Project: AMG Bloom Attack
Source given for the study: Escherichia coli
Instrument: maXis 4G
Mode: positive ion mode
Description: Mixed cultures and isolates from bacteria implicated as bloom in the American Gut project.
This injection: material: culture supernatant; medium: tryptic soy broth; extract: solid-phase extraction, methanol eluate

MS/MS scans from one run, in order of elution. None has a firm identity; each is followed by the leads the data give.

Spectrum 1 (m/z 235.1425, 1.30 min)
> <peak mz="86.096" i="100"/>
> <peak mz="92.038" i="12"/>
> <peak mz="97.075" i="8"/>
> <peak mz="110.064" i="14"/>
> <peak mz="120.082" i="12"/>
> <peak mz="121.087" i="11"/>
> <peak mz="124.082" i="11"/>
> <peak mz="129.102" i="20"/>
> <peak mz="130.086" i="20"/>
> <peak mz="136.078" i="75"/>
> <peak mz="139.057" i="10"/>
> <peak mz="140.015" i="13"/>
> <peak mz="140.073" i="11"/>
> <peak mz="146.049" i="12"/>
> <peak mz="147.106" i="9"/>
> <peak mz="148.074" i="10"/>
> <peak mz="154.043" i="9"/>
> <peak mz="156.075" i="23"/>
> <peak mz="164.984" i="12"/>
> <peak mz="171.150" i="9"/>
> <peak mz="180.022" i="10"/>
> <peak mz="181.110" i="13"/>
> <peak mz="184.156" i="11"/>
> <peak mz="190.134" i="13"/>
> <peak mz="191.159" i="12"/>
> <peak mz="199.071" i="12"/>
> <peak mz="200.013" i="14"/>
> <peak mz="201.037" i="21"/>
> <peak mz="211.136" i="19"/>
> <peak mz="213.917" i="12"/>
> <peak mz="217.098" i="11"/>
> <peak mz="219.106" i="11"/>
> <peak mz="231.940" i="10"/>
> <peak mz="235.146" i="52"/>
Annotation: Precursor loses 3 H2O to 181.110. By mass alone: 86.096 C5H12N+.

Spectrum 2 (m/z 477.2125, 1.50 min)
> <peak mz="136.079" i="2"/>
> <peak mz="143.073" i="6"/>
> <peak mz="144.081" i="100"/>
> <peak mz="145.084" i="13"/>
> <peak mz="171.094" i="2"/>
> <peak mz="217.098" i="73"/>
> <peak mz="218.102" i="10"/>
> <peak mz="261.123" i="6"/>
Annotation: Tentative composition C26H29N4O5+.
Peak assignments: 261.123 = C14H17N2O3+; 217.098 = C12H13N2O2+; 144.081 = C10H10N+

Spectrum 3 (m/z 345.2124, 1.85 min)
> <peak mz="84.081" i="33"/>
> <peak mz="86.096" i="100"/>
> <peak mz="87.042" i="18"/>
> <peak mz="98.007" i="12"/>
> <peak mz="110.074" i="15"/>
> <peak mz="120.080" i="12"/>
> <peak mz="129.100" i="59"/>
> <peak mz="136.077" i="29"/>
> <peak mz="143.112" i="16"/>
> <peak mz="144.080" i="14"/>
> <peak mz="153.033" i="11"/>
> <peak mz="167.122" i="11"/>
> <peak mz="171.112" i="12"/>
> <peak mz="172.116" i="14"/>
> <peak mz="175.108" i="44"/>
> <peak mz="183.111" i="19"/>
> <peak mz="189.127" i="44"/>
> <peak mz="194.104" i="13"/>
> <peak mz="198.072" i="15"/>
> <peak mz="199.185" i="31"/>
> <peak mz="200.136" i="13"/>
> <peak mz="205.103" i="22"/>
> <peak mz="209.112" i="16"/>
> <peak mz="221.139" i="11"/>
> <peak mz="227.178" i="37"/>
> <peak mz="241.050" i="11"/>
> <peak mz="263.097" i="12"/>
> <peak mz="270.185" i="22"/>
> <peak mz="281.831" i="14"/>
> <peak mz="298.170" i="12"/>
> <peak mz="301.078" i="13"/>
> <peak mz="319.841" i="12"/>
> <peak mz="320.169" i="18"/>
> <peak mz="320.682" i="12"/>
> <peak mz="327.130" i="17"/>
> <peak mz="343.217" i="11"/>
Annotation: By mass alone: 86.096 C5H12N+, 84.081 C5H10N+.

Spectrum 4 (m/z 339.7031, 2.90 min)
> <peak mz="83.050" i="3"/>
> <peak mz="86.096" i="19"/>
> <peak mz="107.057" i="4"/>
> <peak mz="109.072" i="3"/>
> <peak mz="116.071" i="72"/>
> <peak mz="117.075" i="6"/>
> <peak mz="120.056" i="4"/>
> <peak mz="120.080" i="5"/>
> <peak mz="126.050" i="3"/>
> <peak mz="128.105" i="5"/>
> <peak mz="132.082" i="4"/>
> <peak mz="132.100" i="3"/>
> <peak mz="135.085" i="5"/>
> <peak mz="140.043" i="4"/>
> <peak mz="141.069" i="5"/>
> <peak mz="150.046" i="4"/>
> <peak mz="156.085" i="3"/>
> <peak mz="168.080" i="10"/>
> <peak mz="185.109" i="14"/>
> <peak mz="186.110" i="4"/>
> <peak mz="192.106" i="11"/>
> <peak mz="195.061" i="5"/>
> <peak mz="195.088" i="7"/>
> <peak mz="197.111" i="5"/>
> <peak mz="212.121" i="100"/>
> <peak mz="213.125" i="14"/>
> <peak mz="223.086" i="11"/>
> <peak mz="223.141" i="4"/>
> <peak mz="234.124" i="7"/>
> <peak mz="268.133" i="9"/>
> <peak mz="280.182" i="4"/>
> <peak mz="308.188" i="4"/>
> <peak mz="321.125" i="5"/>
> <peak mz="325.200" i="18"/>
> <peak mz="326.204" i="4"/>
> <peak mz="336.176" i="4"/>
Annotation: By mass alone: 116.071 C5H10NO2+, 86.096 C5H12N+.

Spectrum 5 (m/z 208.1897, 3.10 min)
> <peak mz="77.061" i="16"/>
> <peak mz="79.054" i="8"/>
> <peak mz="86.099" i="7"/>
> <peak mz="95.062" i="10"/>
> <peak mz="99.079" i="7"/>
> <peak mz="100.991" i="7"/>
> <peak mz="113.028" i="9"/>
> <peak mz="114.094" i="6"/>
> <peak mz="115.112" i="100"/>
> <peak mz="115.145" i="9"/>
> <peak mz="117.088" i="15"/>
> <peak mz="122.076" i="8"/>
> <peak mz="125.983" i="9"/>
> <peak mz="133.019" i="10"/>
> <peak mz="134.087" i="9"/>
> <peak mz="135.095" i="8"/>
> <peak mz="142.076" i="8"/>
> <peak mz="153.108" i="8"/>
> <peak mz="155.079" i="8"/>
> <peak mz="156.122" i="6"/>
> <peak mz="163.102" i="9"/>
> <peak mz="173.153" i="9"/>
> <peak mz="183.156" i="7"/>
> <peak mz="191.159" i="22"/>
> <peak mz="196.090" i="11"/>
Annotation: Likely formula C10H22O3 ([M+NH4]+, ion C10H26NO3+). Likely class: Organooxygen compounds. A better scan would help confirm this.
Peak assignments: 173.153 = C10H21O2+; 115.112 = C7H15O+; 99.079 = C6H11O+; 79.054 = C6H7+; 77.061 = C3H9O2+
Structure candidates for C10H22O3 [M+NH4]+, most likely first: 1-(1-butoxypropan-2-yloxy)propan-2-ol, CCCCOCC(C)OCC(C)O 0.12; other 0.88

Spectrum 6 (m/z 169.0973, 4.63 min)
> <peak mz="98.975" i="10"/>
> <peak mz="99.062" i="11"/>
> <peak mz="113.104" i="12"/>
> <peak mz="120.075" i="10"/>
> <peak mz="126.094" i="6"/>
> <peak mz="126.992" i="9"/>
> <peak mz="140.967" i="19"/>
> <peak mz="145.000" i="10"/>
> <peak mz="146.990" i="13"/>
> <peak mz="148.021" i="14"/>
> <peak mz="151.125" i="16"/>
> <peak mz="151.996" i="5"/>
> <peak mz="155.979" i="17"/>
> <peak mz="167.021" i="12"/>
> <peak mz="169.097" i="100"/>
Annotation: Tentative composition C8H13N2O2+. A better scan would help confirm this. Some main peaks are unassigned, so the spectrum may be mixed.

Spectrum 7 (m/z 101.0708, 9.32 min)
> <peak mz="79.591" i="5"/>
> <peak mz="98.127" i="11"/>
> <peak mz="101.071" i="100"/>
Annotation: Composition C4H9N2O+; not identified further. A better scan would help confirm this.

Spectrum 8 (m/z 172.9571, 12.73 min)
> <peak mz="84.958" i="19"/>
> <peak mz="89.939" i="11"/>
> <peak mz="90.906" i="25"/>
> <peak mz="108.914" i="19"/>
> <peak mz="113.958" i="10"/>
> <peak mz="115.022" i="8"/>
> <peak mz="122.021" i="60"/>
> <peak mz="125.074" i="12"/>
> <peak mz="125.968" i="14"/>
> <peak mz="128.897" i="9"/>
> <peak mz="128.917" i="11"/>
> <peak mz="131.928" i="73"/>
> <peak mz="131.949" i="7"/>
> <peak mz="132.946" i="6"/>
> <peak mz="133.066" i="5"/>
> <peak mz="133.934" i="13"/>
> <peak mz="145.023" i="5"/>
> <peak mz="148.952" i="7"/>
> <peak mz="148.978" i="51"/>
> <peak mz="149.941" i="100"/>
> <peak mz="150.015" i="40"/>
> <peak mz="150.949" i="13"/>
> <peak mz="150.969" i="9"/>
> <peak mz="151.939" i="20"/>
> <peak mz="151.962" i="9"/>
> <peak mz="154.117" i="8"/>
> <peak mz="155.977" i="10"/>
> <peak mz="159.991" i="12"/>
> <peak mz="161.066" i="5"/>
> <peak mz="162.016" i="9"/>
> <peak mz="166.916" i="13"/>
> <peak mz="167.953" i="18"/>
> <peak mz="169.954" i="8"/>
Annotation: Reads as inorganic or metal-containing ion. A better scan would help confirm this.

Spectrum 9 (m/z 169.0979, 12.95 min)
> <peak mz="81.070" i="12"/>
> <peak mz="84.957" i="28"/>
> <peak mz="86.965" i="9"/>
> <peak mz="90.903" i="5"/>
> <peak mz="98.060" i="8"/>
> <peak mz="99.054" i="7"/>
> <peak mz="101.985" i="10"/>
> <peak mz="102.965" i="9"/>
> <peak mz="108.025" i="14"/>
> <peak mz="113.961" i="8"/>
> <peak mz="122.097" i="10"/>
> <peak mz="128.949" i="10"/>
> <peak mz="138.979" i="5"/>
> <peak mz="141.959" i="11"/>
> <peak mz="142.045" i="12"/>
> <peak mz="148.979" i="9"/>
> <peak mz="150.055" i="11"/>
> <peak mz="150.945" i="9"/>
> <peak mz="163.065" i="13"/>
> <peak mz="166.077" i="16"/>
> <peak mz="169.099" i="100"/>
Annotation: By mass alone: 122.097 C8H12N+, 81.070 C6H9+.
